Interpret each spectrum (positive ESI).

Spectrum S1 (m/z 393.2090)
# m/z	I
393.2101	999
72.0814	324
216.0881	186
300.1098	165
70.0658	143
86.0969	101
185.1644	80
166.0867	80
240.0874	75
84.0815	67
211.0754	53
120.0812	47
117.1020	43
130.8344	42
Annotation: By mass alone: 166.0867 C9H12NO2+, 120.0812 C8H10N+, 117.1020 C5H13N2O+, 86.0969 C5H12N+, 72.0814 C4H10N+. Eluted at 2.5 min.

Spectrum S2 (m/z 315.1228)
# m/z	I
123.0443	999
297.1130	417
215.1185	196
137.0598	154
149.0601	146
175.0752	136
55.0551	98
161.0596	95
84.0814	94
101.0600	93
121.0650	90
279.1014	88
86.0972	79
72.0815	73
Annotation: Ion C18H19O5+, likely [M+H]+ of C18H18O5; structure open. Eluted at 2.4 min.
Peak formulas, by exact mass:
  297.1130 C18H17O4+ loss of H2O
  279.1014 C18H15O3+ loss of 2 H2O
  175.0752 C11H11O2+
  161.0596 C10H9O2+
  149.0601 C9H9O2+
  137.0598 C8H9O2+
  123.0443 C7H7O2+
  121.0650 C8H9O+
  101.0600 C5H9O2+
  55.0551 C4H7+

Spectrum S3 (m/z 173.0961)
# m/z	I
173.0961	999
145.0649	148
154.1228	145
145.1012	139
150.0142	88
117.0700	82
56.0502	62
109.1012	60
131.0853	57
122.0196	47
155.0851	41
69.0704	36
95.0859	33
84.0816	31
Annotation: Precursor loses H2O to 155.0851, CO to 145.1012, C2H4 to 145.0649, C2H2O to 131.0853. By mass alone: 145.1012 C11H13+, 131.0853 C10H11+, 117.0700 C9H9+, 109.1012 C8H13+, 95.0859 C7H11+, 69.0704 C5H9+. Eluted at 2.6 min.

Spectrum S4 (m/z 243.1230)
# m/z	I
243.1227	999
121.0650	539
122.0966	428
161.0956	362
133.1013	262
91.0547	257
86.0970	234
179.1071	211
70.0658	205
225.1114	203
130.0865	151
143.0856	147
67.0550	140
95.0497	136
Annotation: Precursor loses CH2O2 + H2O to 179.1071. By mass alone: 133.1013 C10H13+, 122.0966 C8H12N+, 121.0650 C8H9O+, 95.0497 C6H7O+, 91.0547 C7H7+. Eluted at 2.4 min.

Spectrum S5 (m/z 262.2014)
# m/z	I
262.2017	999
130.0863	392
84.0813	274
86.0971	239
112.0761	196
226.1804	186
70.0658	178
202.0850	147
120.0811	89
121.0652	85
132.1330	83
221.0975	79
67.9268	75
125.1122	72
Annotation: Best ion formula, uncertain: C13H28NO4+. Eluted at 2.5 min.
Peak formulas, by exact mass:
  262.2017 C13H28NO4+ (precursor)
  226.1804 C13H24NO2+ loss of 2 H2O
  130.0863 C6H12NO2+
  121.0652 C8H9O+
  120.0811 C8H10N+
  112.0761 C6H10NO+
  86.0971 C5H12N+
  84.0813 C5H10N+
  70.0658 C4H8N+

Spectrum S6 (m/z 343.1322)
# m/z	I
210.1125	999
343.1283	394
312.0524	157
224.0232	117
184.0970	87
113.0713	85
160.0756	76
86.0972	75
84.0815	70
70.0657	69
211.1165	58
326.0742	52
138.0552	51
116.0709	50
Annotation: By mass alone: 160.0756 C10H10NO+, 138.0552 C7H8NO2+, 113.0713 C5H9N2O+. Eluted at 2.4 min.

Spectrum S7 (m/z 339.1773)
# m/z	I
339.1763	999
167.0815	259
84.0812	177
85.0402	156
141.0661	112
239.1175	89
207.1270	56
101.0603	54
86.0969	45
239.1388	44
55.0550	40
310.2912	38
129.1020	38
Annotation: By mass alone: 167.0815 C8H11N2O2+, 129.1020 C6H13N2O+, 101.0603 C5H9O2+, 86.0969 C5H12N+, 85.0402 C3H5N2O+, 84.0812 C5H10N+. Tentative formulas, best first: C14H23N6O4+ (score 0.33, explains 82%). Eluted at 2.3 min.

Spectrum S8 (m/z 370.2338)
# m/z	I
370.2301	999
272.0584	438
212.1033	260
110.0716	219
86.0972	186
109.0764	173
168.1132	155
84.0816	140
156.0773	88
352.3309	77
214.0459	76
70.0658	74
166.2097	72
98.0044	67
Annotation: By mass alone: 168.1132 C8H14N3O+, 156.0773 C6H10N3O2+, 110.0716 C5H8N3+, 109.0764 C6H9N2+. Eluted at 2.3 min.

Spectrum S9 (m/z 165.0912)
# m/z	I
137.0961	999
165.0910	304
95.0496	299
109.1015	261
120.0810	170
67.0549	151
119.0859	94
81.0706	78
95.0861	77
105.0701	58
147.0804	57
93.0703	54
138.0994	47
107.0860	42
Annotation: Precursor loses CO to 137.0961. Tentative formulas, best first: C10H13O2+ (score 0.85, explains 73%). Under C10H13O2+: fragments: 147.0804 C10H11O+, 137.0961 C9H13O+, 119.0859 C9H11+, 109.1015 C8H13+, 107.0860 C8H11+, 105.0701 C8H9+, 95.0861 C7H11+, 95.0496 C6H7O+, 93.0703 C7H9+, 81.0706 C6H9+, 67.0549 C5H7+. Eluted at 2.5 min.

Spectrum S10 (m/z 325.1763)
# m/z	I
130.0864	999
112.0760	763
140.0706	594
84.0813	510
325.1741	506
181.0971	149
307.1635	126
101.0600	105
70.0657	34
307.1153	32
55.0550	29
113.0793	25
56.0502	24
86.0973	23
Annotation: Tentative formulas, best first: C16H25N2O5+ (score 0.60, explains 64%). If right, neutral C16H24N2O5, [M+H]+. Under C16H25N2O5+: assigned ions: 181.0971 C9H13N2O2+, 140.0706 C7H10NO2+, 130.0864 C6H12NO2+, 112.0760 C6H10NO+, 101.0600 C5H9O2+, 84.0813 C5H10N+. Eluted at 2.4 min.

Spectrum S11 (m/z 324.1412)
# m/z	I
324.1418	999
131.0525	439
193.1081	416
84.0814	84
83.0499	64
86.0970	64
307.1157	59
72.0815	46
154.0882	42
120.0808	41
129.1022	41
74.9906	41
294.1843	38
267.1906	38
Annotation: Precursor loses NH3 to 307.1157. By mass alone: 129.1022 C6H13N2O+, 120.0808 C8H10N+, 86.0970 C5H12N+. Eluted at 2.3 min.

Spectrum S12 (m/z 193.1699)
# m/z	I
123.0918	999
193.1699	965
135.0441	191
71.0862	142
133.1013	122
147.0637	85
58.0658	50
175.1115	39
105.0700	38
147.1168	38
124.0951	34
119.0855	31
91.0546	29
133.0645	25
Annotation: Best ion formula, uncertain: C12H21N2+. Eluted at 2.3 min.
Peak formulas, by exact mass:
  193.1699 C12H21N2+ (precursor)
  133.1013 C10H13+ loss of C2H8N2
  123.0918 C7H11N2+ loss of C5H10
  71.0862 C5H11+
  58.0658 C3H8N+

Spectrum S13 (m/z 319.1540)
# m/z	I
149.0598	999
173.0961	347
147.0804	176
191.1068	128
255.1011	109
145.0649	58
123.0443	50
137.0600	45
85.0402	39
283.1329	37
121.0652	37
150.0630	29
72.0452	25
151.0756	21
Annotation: Best ion formula, uncertain: C18H23O5+. Eluted at 2.6 min.
Peak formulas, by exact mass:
  255.1011 C16H15O3+ loss of C2H8O2
  191.1068 C12H15O2+
  173.0961 C12H13O+
  149.0598 C9H9O2+
  147.0804 C10H11O+
  145.0649 C10H9O+
  137.0600 C8H9O2+
  123.0443 C7H7O2+

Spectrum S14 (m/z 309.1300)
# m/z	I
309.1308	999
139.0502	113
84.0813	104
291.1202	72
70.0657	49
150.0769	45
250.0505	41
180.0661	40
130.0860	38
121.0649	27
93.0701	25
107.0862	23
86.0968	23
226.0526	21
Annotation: Precursor loses H2O to 291.1202. By mass alone: 130.0860 C6H12NO2+, 121.0649 C8H9O+, 93.0701 C7H9+, 86.0968 C5H12N+, 84.0813 C5H10N+. Tentative formulas, best first: C12H25N2O3S2+ (score 0.16, explains 47%). Eluted at 2.6 min.

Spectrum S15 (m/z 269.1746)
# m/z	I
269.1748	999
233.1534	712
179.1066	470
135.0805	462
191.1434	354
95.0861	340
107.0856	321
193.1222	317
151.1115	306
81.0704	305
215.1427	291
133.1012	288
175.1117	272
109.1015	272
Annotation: Precursor loses 2 H2O to 233.1534, 3 H2O to 215.1427. By mass alone: 151.1115 C10H15O+, 135.0805 C9H11O+, 133.1012 C10H13+, 109.1015 C8H13+, 107.0856 C8H11+, 95.0861 C7H11+, 81.0704 C6H9+. Eluted at 2.3 min.

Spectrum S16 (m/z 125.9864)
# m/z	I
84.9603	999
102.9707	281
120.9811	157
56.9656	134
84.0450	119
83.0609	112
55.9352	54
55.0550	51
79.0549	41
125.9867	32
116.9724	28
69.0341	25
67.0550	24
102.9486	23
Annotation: Likely calcium adduct ion: CaC3H4NO2+. Eluted at 2.4 min.

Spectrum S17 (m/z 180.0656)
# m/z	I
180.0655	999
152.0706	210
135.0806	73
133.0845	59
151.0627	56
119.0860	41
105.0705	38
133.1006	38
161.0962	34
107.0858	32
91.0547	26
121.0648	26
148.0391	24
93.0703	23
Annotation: Best ion formula, uncertain: C9H10NO3+. This ion alone may not settle the call. Eluted at 2.6 min.
Peak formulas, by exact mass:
  180.0655 C9H10NO3+ (precursor)
  152.0706 C8H10NO2+ loss of CO
  151.0627 C8H9NO2+•
  148.0391 C8H6NO2+ loss of CH4O
  121.0648 C8H9O+ loss of CHNO2
  105.0705 C8H9+ loss of CHNO3
  93.0703 C7H9+ loss of C2HNO3
  91.0547 C7H7+ loss of C2H3NO3

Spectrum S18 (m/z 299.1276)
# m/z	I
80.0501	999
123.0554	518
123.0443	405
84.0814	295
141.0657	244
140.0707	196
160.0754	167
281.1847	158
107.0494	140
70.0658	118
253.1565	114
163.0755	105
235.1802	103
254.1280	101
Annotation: By mass alone: 141.0657 C6H9N2O2+, 140.0707 C7H10NO2+, 123.0554 C6H7N2O+, 123.0443 C7H7O2+, 107.0494 C7H7O+, 84.0814 C5H10N+. Eluted at 2.5 min.

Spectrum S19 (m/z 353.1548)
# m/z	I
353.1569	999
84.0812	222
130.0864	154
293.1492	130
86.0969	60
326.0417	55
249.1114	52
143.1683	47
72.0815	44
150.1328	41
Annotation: By mass alone: 130.0864 C6H12NO2+, 86.0969 C5H12N+, 84.0812 C5H10N+. Eluted at 2.3 min.

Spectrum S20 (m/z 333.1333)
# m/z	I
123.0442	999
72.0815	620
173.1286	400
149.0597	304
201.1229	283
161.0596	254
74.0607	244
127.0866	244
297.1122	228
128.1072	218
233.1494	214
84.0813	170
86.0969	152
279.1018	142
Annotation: Precursor loses 2 H2O to 297.1122, 3 H2O to 279.1018. By mass alone: 173.1286 C8H17N2O2+, 128.1072 C7H14NO+, 127.0866 C6H11N2O+, 123.0442 C7H7O2+, 86.0969 C5H12N+, 84.0813 C5H10N+. Eluted at 2.4 min.

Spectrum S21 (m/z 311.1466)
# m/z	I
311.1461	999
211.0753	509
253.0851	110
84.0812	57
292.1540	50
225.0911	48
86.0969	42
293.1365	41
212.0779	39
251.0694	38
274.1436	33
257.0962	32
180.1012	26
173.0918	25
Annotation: By mass alone: 86.0969 C5H12N+, 84.0812 C5H10N+. Eluted at 2.5 min.

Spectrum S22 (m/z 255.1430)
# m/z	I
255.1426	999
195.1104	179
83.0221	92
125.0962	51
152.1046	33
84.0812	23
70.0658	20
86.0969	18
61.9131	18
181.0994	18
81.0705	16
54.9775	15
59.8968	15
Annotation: By mass alone: 125.0962 C8H13O+, 86.0969 C5H12N+, 84.0812 C5H10N+, 81.0705 C6H9+. Eluted at 2.4 min.

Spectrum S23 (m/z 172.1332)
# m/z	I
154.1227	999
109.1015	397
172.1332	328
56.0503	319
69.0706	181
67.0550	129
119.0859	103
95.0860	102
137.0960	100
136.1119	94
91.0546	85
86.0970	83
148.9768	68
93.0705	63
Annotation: Ion C9H18NO2+, likely [M+H]+ of C9H17NO2; structure open. Eluted at 2.6 min.
Peak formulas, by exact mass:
  172.1332 C9H18NO2+ (precursor)
  154.1227 C9H16NO+ loss of H2O
  137.0960 C9H13O+ loss of H2O + NH3
  136.1119 C9H14N+ loss of 2 H2O
  119.0859 C9H11+ loss of 2 H2O + NH3
  109.1015 C8H13+ loss of CH5NO2
  95.0860 C7H11+ loss of C2H7NO2
  93.0705 C7H9+ loss of C2H9NO2
  91.0546 C7H7+ loss of C2H11NO2
  86.0970 C5H12N+ loss of C4H6O2
  69.0706 C5H9+
  67.0550 C5H7+
  56.0503 C3H6N+

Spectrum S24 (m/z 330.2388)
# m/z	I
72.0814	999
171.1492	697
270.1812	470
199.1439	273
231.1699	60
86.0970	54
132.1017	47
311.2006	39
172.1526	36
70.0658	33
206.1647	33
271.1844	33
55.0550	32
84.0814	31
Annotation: Ion C16H32N3O4+, likely [M+H]+ of C16H31N3O4; structure open. Eluted at 2.5 min.
Peak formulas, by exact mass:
  270.1812 C13H24N3O3+ loss of C3H8O
  231.1699 C11H23N2O3+ loss of C5H9NO
  199.1439 C10H19N2O2+
  171.1492 C9H19N2O+
  132.1017 C6H14NO2+
  86.0970 C5H12N+
  72.0814 C4H10N+
Structure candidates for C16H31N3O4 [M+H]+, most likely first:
  Val-Val-Leu, CC(C)CC(NC(=O)C(NC(=O)C(N)C(C)C)C(C)C)C(=O)O: 29%
  Val-Val-Ile, CCC(C)C(NC(=O)C(NC(=O)C(N)C(C)C)C(C)C)C(=O)O: 18%
  not listed: 53%

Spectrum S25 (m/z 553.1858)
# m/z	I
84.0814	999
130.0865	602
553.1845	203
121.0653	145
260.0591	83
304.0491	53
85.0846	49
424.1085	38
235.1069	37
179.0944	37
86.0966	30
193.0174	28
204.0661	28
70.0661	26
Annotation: By mass alone: 130.0865 C6H12NO2+, 121.0653 C8H9O+. Eluted at 2.5 min.

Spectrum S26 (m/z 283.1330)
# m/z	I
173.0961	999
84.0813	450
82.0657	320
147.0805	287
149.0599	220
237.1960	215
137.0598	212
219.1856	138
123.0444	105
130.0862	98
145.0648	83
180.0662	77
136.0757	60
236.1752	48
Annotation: By mass alone: 137.0598 C8H9O2+, 136.0757 C8H10NO+, 130.0862 C6H12NO2+, 123.0444 C7H7O2+, 84.0813 C5H10N+, 82.0657 C5H8N+. Eluted at 2.6 min.

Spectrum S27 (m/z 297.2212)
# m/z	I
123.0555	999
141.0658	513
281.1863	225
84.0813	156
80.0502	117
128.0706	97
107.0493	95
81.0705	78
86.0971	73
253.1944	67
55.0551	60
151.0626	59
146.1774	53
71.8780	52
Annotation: By mass alone: 107.0493 C7H7O+, 84.0813 C5H10N+, 81.0705 C6H9+. Eluted at 2.6 min.

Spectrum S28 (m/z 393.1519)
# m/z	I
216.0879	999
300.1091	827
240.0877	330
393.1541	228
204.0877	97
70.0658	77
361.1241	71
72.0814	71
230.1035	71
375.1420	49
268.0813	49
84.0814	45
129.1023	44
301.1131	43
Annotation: Tentatively COC(=O)NC(C(=O)OC)C(O)Cc1c(C)nc2n(C)c3nc[nH]c3c(=O)n12 (C16H20N6O6, [M+H]+). Eluted at 2.4 min.
Peak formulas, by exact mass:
  393.1541 C16H21N6O6+ (precursor)
  375.1420 C16H19N6O5+ loss of H2O
  300.1091 C14H14N5O3+ loss of C2H7NO3
  268.0813 C12H14NO6+
  129.1023 C6H13N2O+
  84.0814 C5H10N+
  72.0814 C4H10N+
  70.0658 C4H8N+
Structure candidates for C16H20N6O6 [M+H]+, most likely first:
  COC(=O)NC(C(=O)OC)C(O)Cc1c(C)nc2n(C)c3nc[nH]c3c(=O)n12: 65%
  COC(=O)NC(CC(O)c1c(C)nc2n(C)c3nc[nH]c3c(=O)n12)C(=O)OC (in silico): 3%
  not listed: 32%

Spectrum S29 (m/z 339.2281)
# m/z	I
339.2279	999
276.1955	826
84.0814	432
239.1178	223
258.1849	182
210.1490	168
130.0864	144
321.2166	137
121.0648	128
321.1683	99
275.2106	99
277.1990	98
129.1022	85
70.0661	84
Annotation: Best ion formula, uncertain: C18H31N2O4+. Eluted at 2.5 min.
Peak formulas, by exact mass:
  339.2279 C18H31N2O4+ (precursor)
  276.1955 C17H26NO2+ loss of CH5NO2
  258.1849 C17H24NO+ loss of CH7NO3
  210.1490 C12H20NO2+
  130.0864 C6H12NO2+
  129.1022 C6H13N2O+
  121.0648 C8H9O+
  84.0814 C5H10N+
  70.0661 C4H8N+
Structure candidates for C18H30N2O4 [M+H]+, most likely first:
  NC(CCCCn1cccc1CCCCCCCC(=O)O)C(=O)O (in silico): 16%
  not listed: 84%

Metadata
Species: Rattus norvegicus
Instrument: Q Exactive
Preparation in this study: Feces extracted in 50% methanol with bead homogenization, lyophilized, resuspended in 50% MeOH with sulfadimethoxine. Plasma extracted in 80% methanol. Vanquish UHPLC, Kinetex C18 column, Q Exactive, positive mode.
Run details: treatment: control diet; time: time point 2; method: C18 reverse phase, positive mode, Q Exactive; latitude and longitude as deposited: 42.06 N, 87.67 W; extract: methanol-water methanol-water (1:1); material: feces; strain: Sprague Dawley
Title: ONR Primary - Stool and Plasma
